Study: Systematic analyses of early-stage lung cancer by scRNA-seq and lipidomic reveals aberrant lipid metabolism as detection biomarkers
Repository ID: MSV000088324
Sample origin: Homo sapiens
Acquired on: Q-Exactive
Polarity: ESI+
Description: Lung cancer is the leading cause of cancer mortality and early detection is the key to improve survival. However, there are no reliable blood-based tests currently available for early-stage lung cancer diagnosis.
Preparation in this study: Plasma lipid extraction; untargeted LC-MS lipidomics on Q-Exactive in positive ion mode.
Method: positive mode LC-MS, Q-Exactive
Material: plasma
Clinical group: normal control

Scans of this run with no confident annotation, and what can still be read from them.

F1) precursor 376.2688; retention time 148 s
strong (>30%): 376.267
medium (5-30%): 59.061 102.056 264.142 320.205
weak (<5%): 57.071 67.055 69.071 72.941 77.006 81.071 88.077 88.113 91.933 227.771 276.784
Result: Composition C17H39NNaO6+; not identified further. Another ion of the same compound would help confirm this.

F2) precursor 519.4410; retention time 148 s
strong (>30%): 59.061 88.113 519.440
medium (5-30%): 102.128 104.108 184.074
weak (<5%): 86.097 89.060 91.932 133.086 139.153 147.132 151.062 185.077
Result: Composition C31H60NaO4+; not identified further. Another ion of the same compound would help confirm this. Much of the strong signal is not assigned to this ion.

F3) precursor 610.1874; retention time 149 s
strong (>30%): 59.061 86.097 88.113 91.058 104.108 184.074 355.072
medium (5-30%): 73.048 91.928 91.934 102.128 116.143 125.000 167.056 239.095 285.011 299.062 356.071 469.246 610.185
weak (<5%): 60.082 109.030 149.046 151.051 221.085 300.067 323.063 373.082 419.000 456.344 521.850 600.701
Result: Likely siloxane background ion. This scan alone may not settle the call.

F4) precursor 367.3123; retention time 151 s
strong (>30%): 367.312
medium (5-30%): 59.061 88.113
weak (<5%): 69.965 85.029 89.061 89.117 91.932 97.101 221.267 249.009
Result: Tentative formulas, best first: C25H39N2+, score 0.42. Low-mass fragments fit 97.101 C7H13+, 89.061 C4H9O2+, 88.113 C5H14N+, 85.029 C4H5O2+, 59.061 C2H7N2+.

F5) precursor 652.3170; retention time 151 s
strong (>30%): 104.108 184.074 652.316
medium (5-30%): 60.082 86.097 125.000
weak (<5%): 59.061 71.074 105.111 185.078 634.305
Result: Low-mass fragments fit 104.108 C5H14NO+, 86.097 C5H12N+, 60.082 C3H10N+. Commonly read as 104.108 (choline), though other structures fit.

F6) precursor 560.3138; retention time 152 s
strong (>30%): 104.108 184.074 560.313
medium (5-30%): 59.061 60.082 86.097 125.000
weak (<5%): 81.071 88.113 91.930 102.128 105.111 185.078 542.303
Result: Tentative formulas, best first: C33H42N3O5+, score 0.19. Low-mass fragments fit 104.108 C5H14NO+, 86.097 C5H12N+, 60.082 C3H10N+, 59.061 C2H7N2+. Commonly read as 104.108 (choline), though other structures fit.

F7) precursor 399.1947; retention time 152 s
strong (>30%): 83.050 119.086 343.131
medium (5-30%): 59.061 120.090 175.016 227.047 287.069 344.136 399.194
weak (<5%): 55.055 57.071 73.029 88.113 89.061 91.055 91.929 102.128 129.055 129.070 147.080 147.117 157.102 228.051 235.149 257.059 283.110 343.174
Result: Tentative formulas, best first: C22H27N2O5+, score 0.09. Low-mass fragments fit 119.086 C9H11+, 59.061 C2H7N2+.

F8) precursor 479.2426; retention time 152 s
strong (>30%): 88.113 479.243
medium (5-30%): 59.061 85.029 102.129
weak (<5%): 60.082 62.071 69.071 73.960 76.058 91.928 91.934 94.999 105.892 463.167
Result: Low-mass fragments fit 102.129 C6H16N+, 88.113 C5H14N+, 85.029 C4H5O2+, 60.082 C3H10N+, 59.061 C2H7N2+. Commonly read as 85.029 (the acylcarnitine marker), though other structures fit.

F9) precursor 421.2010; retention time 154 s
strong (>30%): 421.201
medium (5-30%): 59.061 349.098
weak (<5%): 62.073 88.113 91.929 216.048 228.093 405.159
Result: Low-mass fragments fit 88.113 C5H14N+, 59.061 C2H7N2+.

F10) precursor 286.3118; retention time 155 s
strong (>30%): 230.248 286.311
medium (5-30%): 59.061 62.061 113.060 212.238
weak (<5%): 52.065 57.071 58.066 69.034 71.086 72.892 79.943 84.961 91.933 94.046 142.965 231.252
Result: Tentative composition C18H40NO+.
Fragment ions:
m/z 286.311 C18H40NO+ (precursor)
m/z 230.248 C14H32NO+ (loss of C4H8)
m/z 212.238 C14H30N+ (loss of C4H10O)
m/z 71.086 C5H11+
m/z 62.061 C2H8NO+
m/z 57.071 C4H9+

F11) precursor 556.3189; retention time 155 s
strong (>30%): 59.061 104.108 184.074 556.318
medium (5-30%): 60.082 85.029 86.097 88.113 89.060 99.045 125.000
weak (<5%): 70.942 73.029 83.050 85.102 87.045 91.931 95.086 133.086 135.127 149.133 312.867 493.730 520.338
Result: Low-mass fragments fit 104.108 C5H14NO+, 89.060 C4H9O2+, 88.113 C5H14N+, 86.097 C5H12N+, 85.029 C4H5O2+, 60.082 C3H10N+, 59.061 C2H7N2+. Commonly read as 104.108 (choline), though other structures fit.

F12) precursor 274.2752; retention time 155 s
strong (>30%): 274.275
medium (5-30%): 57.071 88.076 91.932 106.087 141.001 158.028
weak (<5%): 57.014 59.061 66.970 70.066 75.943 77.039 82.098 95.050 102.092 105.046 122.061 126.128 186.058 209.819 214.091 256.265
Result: Composition C16H36NO2+; not identified further.

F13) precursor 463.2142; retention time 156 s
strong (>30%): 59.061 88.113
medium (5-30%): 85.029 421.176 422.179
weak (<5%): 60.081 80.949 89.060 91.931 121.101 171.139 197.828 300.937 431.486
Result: Tentative formulas, best first: C29H27N4O2+, score 0.13. Low-mass fragments fit 88.113 C5H14N+, 85.029 C4H5O2+, 59.061 C2H7N2+.

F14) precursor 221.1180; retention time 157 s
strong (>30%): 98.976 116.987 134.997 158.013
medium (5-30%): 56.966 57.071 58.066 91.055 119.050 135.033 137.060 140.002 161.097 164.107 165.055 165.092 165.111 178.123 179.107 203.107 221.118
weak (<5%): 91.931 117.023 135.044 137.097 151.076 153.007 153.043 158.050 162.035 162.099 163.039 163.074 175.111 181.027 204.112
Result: Ion C13H17O3+, likely [M+H]+ of C13H16O3; structure open. Much of the strong signal is not assigned to this ion.

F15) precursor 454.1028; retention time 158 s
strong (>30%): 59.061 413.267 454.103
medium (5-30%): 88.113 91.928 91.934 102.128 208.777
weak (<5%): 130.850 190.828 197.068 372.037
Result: Low-mass fragments fit 102.128 C6H16N+, 88.113 C5H14N+, 59.061 C2H7N2+.
